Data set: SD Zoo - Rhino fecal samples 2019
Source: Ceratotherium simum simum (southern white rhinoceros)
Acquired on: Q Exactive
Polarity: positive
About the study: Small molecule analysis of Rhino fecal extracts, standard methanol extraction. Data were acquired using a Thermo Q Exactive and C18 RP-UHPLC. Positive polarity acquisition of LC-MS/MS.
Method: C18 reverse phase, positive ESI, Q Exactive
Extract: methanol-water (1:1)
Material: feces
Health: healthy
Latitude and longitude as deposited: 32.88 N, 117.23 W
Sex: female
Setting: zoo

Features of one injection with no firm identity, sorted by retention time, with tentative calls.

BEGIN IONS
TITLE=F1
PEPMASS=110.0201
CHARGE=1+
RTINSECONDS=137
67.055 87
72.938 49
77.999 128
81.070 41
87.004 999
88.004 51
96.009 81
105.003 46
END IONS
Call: Probably not a sample metabolite as such: magnesium adduct ion, MgC2H4N3O+. This scan alone may not settle the call.

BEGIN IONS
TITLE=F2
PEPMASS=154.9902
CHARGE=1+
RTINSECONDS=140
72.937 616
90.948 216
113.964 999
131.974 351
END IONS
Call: Reads as inorganic or metal-containing ion.

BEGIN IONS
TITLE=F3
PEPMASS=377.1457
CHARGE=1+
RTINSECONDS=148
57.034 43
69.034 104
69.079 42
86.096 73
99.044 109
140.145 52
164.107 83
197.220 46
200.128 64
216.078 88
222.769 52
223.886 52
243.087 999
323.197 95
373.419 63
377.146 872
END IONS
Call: [M+H]+ of C17H20N4O6, probably Riboflavin, Cc1cc2nc3c(=O)[nH]c(=O)nc-3n(CC(O)C(O)C(O)CO)c2cc1C.
Possible structures for C17H20N4O6 [M+H]+ (probability): Riboflavin, Cc1cc2nc3c(=O)[nH]c(=O)nc-3n(CC(O)C(O)C(O)CO)c2cc1C (85%); something else (15%)

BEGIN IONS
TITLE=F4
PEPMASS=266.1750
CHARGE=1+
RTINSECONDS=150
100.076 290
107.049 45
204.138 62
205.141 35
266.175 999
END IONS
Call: Ion C15H24NO3+, likely [M+H]+ of C15H23NO3; structure open.

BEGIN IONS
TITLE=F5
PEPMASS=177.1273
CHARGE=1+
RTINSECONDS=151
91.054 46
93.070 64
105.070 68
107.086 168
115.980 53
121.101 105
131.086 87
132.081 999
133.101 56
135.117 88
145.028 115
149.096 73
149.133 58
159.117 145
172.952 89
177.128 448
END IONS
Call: Neutral losses: H2O to 159.117. Composition C12H17O+; not identified further. This scan alone may not settle the call. Much of the strong signal is not assigned to this ion.

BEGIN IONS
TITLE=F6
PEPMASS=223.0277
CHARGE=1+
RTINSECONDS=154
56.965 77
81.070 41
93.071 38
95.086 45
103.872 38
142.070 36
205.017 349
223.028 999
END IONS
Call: Neutral losses: H2O to 205.017. Fragments with one fitting formula: 81.070 C6H9+.

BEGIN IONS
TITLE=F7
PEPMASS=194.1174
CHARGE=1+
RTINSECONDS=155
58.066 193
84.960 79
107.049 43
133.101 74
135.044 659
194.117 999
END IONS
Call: Neutral losses: C3H9N to 135.044. [M]+ of C11H16NO2; best candidate, uncertain: (4-carboxyphenyl)methyl-trimethylazanium, C[N+](C)(C)Cc1ccc(C(=O)O)cc1.
Possible structures for C11H16NO2 [M]+ (probability): (4-carboxyphenyl)methyl-trimethylazanium, C[N+](C)(C)Cc1ccc(C(=O)O)cc1 (56%); (3-carboxyphenyl)methyl-trimethylazanium, C[N+](C)(C)Cc1cccc(C(=O)O)c1 (6%); something else (38%)

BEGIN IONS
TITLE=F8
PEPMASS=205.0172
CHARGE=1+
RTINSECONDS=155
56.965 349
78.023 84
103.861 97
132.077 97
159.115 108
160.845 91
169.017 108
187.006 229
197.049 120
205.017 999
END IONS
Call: Probably not a sample metabolite as such: calcium adduct ion, CaC9H9O3+.

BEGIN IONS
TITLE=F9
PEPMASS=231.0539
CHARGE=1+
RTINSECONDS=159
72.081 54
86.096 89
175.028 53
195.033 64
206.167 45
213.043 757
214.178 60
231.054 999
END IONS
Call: Reads as metal adduct ion.

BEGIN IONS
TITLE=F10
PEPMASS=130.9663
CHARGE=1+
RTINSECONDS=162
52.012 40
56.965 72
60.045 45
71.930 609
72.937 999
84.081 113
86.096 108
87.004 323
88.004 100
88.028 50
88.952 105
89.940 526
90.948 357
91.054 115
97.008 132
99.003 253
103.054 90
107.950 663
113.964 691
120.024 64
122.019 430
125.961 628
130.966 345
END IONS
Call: Probably not a sample metabolite as such: iron adduct ion, FeC2H5NO2+.

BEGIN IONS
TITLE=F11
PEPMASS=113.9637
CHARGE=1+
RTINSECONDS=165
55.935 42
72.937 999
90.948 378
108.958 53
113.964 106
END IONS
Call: Probably not a sample metabolite as such: iron adduct ion, FeC2H4NO+.

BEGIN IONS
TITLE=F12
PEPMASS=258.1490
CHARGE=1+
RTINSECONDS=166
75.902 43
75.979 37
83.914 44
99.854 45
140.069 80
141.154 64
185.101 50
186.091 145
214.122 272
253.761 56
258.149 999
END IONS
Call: Tentative composition C16H20NO2+. This scan alone may not settle the call.

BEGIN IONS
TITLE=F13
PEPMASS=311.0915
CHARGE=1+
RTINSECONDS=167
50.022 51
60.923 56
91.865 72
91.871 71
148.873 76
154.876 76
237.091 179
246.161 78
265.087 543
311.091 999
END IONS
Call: Neutral losses: CH2O2 to 265.087, C2H2O3 to 237.091. Tentative composition C18H15O5+.

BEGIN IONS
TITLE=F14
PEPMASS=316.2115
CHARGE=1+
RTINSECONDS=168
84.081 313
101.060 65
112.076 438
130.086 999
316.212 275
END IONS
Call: Ion C16H30NO5+, likely [M+H]+ of C16H29NO5; structure open.

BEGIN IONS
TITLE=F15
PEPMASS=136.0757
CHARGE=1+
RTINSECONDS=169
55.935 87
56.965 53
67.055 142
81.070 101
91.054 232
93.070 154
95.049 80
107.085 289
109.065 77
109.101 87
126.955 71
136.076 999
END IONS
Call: Neutral losses: HCN to 109.065, HNCO to 93.070, CH3NO to 91.054. Composition C8H10NO+; not identified further.

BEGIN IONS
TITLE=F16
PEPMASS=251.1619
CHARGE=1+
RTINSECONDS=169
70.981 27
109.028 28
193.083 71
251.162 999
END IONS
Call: Tentative composition C13H24NaO3+.
Possible structures for C13H24O3 [M+Na]+ (probability): menthyl lactate, CC1CCC(C(C)C)C(OC(=O)C(C)O)C1 (12%); something else (88%)

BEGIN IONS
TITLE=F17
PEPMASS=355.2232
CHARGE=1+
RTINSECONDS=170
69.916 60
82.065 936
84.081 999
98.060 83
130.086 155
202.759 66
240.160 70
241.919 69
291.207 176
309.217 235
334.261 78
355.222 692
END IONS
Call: Neutral losses: CH2O2 + H2O to 291.207. Fragments with one fitting formula: 130.086 C6H12NO2+, 84.081 C5H10N+, 82.065 C5H8N+. Commonly read as 84.081 (lysine or pipecolate immonium), though other structures fit. Tentative formulas, best first: C18H31N2O5+, score 0.60. If right, neutral C18H30N2O5, [M+H]+.

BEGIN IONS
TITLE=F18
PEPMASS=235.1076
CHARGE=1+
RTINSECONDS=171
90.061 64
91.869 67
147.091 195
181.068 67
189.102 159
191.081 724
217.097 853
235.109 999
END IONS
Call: Neutral losses: H2O to 217.097, CH2O2 to 189.102. [M+H]+ of C12H14N2O3; best candidate, uncertain: 4-(2-hydroxyethyl)-6,7-dimethyl-1H-quinoxaline-2,3-dione, Cc1cc2[nH]c(=O)c(=O)n(CCO)c2cc1C.
Possible structures for C12H14N2O3 [M+H]+ (probability): 4-(2-hydroxyethyl)-6,7-dimethyl-1H-quinoxaline-2,3-dione, Cc1cc2[nH]c(=O)c(=O)n(CCO)c2cc1C (55%); something else (45%)

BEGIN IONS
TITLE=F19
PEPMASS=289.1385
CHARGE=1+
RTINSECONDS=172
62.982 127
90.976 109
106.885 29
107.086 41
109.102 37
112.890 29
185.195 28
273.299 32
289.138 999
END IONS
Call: Fragments with one fitting formula: 109.102 C8H13+, 107.086 C8H11+.
